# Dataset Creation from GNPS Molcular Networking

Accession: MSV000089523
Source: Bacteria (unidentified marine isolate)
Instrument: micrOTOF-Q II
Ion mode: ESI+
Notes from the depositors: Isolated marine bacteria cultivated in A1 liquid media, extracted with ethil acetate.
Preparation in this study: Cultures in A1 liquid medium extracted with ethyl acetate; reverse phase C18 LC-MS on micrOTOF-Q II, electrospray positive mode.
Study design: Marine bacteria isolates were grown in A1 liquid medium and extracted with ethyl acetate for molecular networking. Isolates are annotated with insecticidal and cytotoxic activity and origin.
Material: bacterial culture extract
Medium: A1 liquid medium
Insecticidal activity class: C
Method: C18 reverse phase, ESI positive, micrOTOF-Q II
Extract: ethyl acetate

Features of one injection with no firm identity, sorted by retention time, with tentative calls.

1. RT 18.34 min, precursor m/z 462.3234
92.0559|7.2
95.0869|5.1 = C7H11+
105.0713|8.0 = C8H9+
107.0000|7.4
107.0911|7.9
115.0609|5.0
119.0842|8.7 = C9H11+
131.0721|5.4
256.1162|6.7 = C12H18NO5+
270.1356|6.7
298.1208|6.4
326.1212|5.1
327.1312|8.6
328.1259|5.3
337.2553|27.5
338.1273|5.4
338.2623|8.1
340.0591|5.8
355.2638|33.8 = C24H35O2+
356.2636|8.4
362.1191|4.4
380.2899|4.9
381.2793|4.9 = C26H37O2+
393.2753|4.4
398.3018|21.8 = C26H40NO2+
410.2150|5.4
412.2771|5.8
426.2972|65.3 = C27H40NO3+
427.3177|10.5
428.2889|8.7
429.2821|8.4
444.3128|100.0 = C27H42NO4+
445.3236|30.1
447.3184|4.3
460.1908|18.3
460.2885|15.2
Annotation: Ion formula probably C27H44NO5+.

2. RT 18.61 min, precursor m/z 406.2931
98.9786|16.4
101.0484|7.5
107.0789|28.7
115.0514|9.8
119.0807|11.8
130.0658|11.1 = C9H8N+
141.1104|7.5
146.0626|12.4
264.1674|8.4
277.2200|10.4
306.0907|7.7
307.2318|8.3
311.3385|7.8
334.2493|14.9 = C24H32N+
335.2566|11.2 = C21H35O3+
337.2541|9.2
342.2335|7.7
351.2375|14.9
352.2589|74.3
353.2487|25.4 = C24H33O2+
354.2484|8.4
355.2659|19.5
356.2495|10.5
364.1621|10.7
369.2470|26.8
370.2720|100.0 = C24H36NO2+
371.2706|39.4
373.2663|9.8
387.0778|10.1
387.2428|25.7
388.2832|85.2 = C24H38NO3+
389.1528|12.4
389.2660|22.0 = C24H37O4+
390.1301|23.2
390.2577|13.2 = C23H36NO4+
391.1314|15.4
Annotation: Ion formula probably C24H40NO4+.
Candidates for C24H39NO4 [M+H]+, with the chance of each: CC(CCC(=O)O)C1CCC2C3C(=NO)CC4CC(O)CCC4(C)C3CCC12C 29%; CC(CCC(=O)O)C1CCC2C3CCC4CC(O)CCC4(C)C3CC(=O)NC12C 13%; none of these 58%

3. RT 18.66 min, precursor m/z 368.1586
95.0835|6.9 = C7H11+
97.0583|6.9
103.0169|8.5
107.0806|8.3 = C3H11N2O2+
108.0851|9.5
122.0631|11.4
130.0776|9.2
132.0744|11.2 = C4H10N3O2+
146.0636|7.4
149.0207|7.4
157.0077|7.8
158.0567|7.6
181.0778|9.5
225.2688|7.1
227.0802|7.8 = C13H11N2O2+
255.0696|21.4
256.1074|7.8 = C14H14N3O2+
268.2618|38.2
298.1259|9.3
304.1936|11.1
307.1911|8.3
308.0950|8.0
309.2758|7.4
317.2199|10.4
319.1010|12.1
322.1564|100.0 = C19H20N3O2+
323.1640|73.7
330.1533|8.6
336.1663|7.1
339.1415|11.9
350.0839|7.8
350.2397|7.4
352.1922|7.1
355.0891|7.8
366.1935|17.1
368.1614|72.9 = precursor
Annotation: Likely formula C20H21N3O4 ([M+H]+, ion C20H22N3O4+). This scan alone may not settle the call.
Candidates for C20H21N3O4 [M+H]+, with the chance of each: Neocitrullamon, NC(CCCN1C(=O)NC(c2ccccc2)(c2ccccc2)C1=O)C(=O)O 31%; none of these 69%

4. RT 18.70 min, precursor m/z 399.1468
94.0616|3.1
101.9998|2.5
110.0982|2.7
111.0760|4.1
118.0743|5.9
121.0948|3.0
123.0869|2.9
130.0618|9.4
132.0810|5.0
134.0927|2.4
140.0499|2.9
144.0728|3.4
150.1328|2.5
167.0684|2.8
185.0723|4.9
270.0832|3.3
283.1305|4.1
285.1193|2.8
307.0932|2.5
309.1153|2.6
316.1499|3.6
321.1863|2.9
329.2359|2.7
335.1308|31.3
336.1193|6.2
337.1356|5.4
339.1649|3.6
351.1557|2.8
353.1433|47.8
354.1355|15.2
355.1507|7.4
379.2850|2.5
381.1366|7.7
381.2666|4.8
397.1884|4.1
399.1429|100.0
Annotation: Losses from the precursor: H2O to 381.1366, CH2O2 + H2O to 335.1308. Fragments with one fitting formula: 121.0948 C4H13N2O2+.

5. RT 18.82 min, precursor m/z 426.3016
111.0784|10.1 = C7H11O+
117.0686|5.8 = C9H9+
119.0826|7.6
121.0265|7.8 = C7H5O2+
125.0563|6.2
126.0341|6.0
130.0612|9.4
145.0921|5.6
267.0756|5.9
268.1794|6.2
281.1560|5.4
283.1244|8.2
333.1821|6.0
335.2348|9.1 = C24H31O+
348.1626|5.5
353.2523|10.5
353.3633|6.0
355.2637|14.6 = C24H35O2+
356.2589|5.9 = C23H34NO2+
360.2813|11.0
367.1499|5.6
371.2750|10.1
390.2570|7.7
391.2582|7.4 = C27H35O2+
396.2092|6.2
398.3034|87.8 = C26H40NO2+
399.3160|25.3
400.3061|8.1
407.1524|6.0
407.3042|7.8
408.1531|6.5
409.1730|7.4
409.2686|7.3 = C27H37O3+
410.3302|5.5
424.0641|7.6
426.2995|100.0 = precursor
Annotation: Ion formula probably C27H40NO3+.

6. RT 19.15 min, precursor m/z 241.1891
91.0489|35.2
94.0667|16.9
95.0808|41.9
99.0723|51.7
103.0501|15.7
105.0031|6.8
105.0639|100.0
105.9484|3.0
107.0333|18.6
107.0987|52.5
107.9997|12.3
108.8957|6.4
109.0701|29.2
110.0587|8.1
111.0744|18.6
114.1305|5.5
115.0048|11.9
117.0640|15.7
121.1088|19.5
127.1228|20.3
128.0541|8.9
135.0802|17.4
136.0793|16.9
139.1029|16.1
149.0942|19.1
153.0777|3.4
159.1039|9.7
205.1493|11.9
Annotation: Fragments with one fitting formula: 127.1228 C7H15N2+, 117.0640 C4H9N2O2+, 105.0639 C3H9N2O2+.

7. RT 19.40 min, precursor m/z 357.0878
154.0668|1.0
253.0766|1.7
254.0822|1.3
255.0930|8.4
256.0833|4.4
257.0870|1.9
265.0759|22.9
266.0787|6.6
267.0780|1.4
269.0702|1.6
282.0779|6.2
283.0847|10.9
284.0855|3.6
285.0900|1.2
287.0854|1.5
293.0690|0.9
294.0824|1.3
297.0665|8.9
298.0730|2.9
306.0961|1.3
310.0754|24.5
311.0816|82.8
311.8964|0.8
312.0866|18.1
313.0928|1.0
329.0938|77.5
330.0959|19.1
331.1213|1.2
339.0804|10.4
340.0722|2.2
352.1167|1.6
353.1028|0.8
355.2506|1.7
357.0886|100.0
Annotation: Tentative formulas, best first: C15H15F2N2O6+ (score 0.31, explains 87%). Losses from the precursor: CO to 329.0938, CH2O2 to 311.0816, C2H4O2 to 297.0665, C2H2O3 to 283.0847.

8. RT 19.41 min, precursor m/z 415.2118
91.0525|10.6 = C7H7+
93.0586|3.5
102.0491|2.3
104.0592|11.6
105.0696|9.5 = C8H9+
107.0831|18.9
108.0827|4.1
117.0688|3.0
118.0746|2.4
119.0848|100.0 = C9H11+
120.0856|5.7
129.0531|3.6
130.0624|3.0
132.0382|2.5
135.0727|4.9
268.1274|2.2
271.1639|2.3
277.1053|2.6
281.1372|5.4 = C15H21O5+
283.2297|2.2
294.0957|2.5
302.1046|6.3
310.1466|3.1
313.1323|2.3
325.0651|2.5
329.1735|2.8
334.2432|2.5
350.0781|2.3
355.2743|2.5
357.2442|2.6
369.1076|2.5
370.1277|2.3
381.2694|2.8
397.2238|2.7
399.2958|4.1
413.2628|15.9
Annotation: Ion formula probably C24H31O6+.

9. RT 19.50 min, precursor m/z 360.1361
91.0498|1.8
103.0582|1.2
106.0614|2.2
107.0622|1.7
130.0617|1.4
140.0483|3.5
167.0604|2.2
266.0814|1.3
285.0841|1.2
288.0927|1.4
296.1288|1.8
299.3146|1.3
311.0773|1.1
312.0844|6.1
313.0804|1.4
314.1298|100.0 = C20H16N3O+
315.1357|23.5
316.1421|2.2
317.1736|1.3
330.1012|3.2
341.2401|3.8
342.1196|2.3
343.1409|1.7
343.2577|1.0
358.0864|7.3
358.2104|1.4
358.3373|2.5
360.1350|73.6 = precursor
Annotation: Tentatively O=C(NC(Cc1ccccc1)C(=O)O)c1nccc2c1[nH]c1ccccc12 (C21H17N3O3, [M+H]+). Likely class: Carboxylic acids and derivatives.
Candidates for C21H17N3O3 [M+H]+, with the chance of each: O=C(NC(Cc1ccccc1)C(=O)O)c1nccc2c1[nH]c1ccccc12 62%; O=C(NC(Cc1ccccc1)C(=O)O)c1cc2c(cn1)[nH]c1ccccc12 4%; none of these 34%

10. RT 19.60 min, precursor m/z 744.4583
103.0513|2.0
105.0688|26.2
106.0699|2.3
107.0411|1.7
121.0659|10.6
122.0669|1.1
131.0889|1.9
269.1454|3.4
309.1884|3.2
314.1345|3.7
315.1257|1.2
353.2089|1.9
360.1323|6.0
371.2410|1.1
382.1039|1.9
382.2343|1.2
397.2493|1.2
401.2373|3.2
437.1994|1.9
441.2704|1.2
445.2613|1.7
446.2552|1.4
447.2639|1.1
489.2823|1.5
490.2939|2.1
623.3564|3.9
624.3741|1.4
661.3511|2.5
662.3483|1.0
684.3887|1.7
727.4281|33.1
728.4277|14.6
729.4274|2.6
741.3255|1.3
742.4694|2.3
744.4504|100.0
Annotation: Tentative formulas, best first: C44H62N3O7+ (score 0.33, explains 86%). Losses from the precursor: NH3 to 727.4281.

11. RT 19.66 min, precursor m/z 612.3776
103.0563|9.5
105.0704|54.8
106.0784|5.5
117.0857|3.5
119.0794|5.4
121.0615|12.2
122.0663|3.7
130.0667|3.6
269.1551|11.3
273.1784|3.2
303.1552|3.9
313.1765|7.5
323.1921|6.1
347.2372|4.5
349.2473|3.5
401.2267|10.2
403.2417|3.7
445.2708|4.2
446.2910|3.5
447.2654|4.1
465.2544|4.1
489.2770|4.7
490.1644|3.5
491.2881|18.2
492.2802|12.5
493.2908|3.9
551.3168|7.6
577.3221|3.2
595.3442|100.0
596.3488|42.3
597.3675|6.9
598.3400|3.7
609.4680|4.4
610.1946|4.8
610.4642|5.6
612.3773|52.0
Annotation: Losses from the precursor: NH3 to 595.3442. Fragments with one fitting formula: 119.0794 C4H11N2O2+.

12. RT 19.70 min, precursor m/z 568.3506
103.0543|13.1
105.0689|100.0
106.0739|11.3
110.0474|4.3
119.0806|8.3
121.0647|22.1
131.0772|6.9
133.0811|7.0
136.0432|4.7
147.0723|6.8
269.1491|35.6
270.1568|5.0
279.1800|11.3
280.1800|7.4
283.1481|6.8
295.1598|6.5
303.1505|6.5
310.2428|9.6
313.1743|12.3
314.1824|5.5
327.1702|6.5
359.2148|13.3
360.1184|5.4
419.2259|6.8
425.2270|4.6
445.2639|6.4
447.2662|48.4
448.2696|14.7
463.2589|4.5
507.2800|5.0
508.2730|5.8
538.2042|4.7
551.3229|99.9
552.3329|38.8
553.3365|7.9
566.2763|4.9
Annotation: Tentative formulas, best first: C34H47N3NaO3+ (score 0.10, explains 94%). Losses from the precursor: NH3 to 551.3229.

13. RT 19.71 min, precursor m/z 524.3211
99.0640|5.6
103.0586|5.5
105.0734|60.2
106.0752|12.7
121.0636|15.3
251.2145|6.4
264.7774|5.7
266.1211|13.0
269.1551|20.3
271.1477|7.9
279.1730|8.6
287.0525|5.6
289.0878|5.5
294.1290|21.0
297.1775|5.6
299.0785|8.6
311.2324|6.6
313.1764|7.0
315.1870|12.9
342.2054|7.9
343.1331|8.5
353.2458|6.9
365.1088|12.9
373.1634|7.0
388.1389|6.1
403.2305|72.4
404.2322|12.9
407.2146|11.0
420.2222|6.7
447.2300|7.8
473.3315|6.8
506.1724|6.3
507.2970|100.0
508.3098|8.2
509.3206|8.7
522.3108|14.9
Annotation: Tentative formulas, best first: C25H50NO8S+ (score 0.13, explains 81%).

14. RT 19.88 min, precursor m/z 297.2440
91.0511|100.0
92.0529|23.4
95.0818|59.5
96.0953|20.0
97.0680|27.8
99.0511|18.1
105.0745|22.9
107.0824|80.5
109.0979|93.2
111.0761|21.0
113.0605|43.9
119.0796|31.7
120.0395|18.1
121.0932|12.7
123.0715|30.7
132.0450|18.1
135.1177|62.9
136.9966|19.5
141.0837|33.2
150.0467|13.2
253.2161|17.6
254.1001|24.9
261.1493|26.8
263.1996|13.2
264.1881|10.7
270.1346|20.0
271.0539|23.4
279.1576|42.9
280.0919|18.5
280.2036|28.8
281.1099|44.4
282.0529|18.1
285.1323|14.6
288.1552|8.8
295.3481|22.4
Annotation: Ion formula probably C18H33O3+. Much of the strong signal is not assigned to this ion.

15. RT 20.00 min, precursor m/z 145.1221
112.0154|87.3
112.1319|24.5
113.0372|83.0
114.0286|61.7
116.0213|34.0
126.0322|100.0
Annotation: Likely formula C8H16O2 ([M+H]+, ion C8H17O2+). Much of the strong signal is not assigned to this ion.
